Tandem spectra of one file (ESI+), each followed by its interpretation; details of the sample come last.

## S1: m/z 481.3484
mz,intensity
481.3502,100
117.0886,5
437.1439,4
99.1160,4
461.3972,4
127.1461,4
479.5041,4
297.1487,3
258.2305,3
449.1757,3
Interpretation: Ion formula probably C26H50NaO6+. This ion alone may not settle the call. Retention time: 8.4 min.

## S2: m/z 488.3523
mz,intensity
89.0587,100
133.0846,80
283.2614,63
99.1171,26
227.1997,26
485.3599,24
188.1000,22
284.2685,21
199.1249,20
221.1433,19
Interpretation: Low-mass fragments fit 99.1171 C7H15+, 89.0587 C4H9O2+. Formula: undetermined. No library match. Retention time: 8.3 min.

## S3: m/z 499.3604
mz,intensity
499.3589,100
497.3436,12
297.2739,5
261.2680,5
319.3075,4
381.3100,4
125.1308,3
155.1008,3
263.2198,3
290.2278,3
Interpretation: Composition C26H52NaO7+; not identified further. This ion alone may not settle the call. Retention time: 7.6 min.

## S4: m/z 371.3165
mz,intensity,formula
309.2778,100,C20H37O2+ (loss of C2H6O2)
265.2498,32,C18H33O+
310.2857,17,
369.2576,16,
163.1576,13,
268.9636,13,
285.0318,12,
81.0708,11,
123.1144,11,
266.2568,10,
Interpretation: Ion formula probably C22H43O4+. Estimated probability 0.83. Retention time: 7.8 min.

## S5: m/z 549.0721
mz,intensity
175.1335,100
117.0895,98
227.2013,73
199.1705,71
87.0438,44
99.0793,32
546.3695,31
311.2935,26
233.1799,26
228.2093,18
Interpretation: Low-mass fragments fit 87.0438 C4H7O2+. Formula: undetermined. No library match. Retention time: 8.8 min.

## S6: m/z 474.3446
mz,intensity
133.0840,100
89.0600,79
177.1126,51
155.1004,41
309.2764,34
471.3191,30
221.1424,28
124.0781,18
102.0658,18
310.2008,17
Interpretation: Low-mass fragments fit 89.0600 C4H9O2+. Formula: undetermined. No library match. Retention time: 7.7 min.

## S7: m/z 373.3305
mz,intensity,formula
311.2942,100,C20H39O2+ (loss of C2H6O2)
312.2974,29,
123.1188,15,
373.3338,11,
313.3014,8,
151.0749,8,
371.2348,7,
239.1714,7,
193.1935,7,C14H25+
221.2213,6,
Interpretation: Ion formula probably C22H45O4+. Estimated probability 0.79. Retention time: 8.3 min.
Possible structures for C22H44O4 [M+H]+ (probability): 2-(2-hydroxyethoxy)ethyl octadecanoate, CCCCCCCCCCCCCCCCCC(=O)OCCOCCO, p=0.43 | 2-(2-hydroxyethoxy)ethyl 16-methylheptadecanoate, CC(C)CCCCCCCCCCCCCCC(=O)OCCOCCO, p=0.17 | 2-(2-hydroxyethoxy)ethyl 2-octyldecanoate, CCCCCCCCC(CCCCCCCC)C(=O)OCCOCCO, p=0.05 | other, p=0.35

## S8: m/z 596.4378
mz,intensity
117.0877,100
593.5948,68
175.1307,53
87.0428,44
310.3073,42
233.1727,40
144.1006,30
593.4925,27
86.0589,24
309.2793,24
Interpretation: Low-mass fragments fit 87.0428 C4H7O2+, 86.0589 C4H8NO+. Formula: undetermined. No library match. Retention time: 8.8 min.

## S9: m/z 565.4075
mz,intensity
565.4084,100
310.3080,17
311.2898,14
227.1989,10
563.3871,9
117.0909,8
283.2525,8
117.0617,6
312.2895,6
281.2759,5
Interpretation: Composition C33H57O7+; not identified further. This scan alone may not settle the call. Retention time: 8.6 min.

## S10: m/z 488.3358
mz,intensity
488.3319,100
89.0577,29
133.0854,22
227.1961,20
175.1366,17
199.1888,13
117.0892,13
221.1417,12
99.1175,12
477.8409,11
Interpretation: Ion formula probably C27H47NNaO5+. This ion alone may not settle the call. Retention time: 8.3 min.

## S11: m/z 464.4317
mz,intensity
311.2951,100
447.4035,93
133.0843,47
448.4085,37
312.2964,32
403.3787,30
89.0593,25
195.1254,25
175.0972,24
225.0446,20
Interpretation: C26H58NO5+; most likely C26H54O5 as [M+NH4]+. No structure assigned. Retention time: 8.6 min.

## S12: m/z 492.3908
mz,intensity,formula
311.2933,100,C20H39O2+
283.2604,31,C18H35O2+
312.2943,28,
313.3056,9,
369.3603,7,
475.3644,7,
83.0817,6,
89.0581,6,
81.0680,5,
315.2715,4,
Interpretation: Likely 2-[2-[2-(2-octadecanoyloxyethoxy)ethoxy]ethoxy]acetic acid, CCCCCCCCCCCCCCCCCC(=O)OCCOCCOCCOCC(=O)O or a close isomer (C26H50O7, [M+NH4]+). This scan alone may not settle the call. Estimated probability 0.70. Retention time: 8.1 min.
Possible structures for C26H50O7 [M+NH4]+ (probability): 2-[2-[2-(2-octadecanoyloxyethoxy)ethoxy]ethoxy]acetic acid, CCCCCCCCCCCCCCCCCC(=O)OCCOCCOCCOCC(=O)O, p=0.70 | other, p=0.30

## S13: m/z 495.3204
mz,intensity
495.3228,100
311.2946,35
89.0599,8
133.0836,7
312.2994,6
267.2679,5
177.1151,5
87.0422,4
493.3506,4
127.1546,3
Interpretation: Low-mass fragments fit 89.0599 C4H9O2+. Formula: undetermined. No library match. Retention time: 7.9 min.

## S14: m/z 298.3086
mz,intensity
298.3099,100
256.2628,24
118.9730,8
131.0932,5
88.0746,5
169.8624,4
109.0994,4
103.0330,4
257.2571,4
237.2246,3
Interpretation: Composition C19H40NO+; not identified further. This scan alone may not settle the call. Retention time: 8.0 min.

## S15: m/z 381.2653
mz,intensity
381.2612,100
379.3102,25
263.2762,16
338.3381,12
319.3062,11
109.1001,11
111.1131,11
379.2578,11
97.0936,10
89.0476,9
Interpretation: Low-mass fragments fit 109.1001 C8H13+. Formula: undetermined. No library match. Retention time: 7.8 min.

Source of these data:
Sample origin: Homo sapiens
Instrument: maXis impact HD
Sample: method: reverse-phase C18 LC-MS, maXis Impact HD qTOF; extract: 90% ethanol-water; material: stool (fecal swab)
Data set: American Gut Phase 1 - Metabolomics
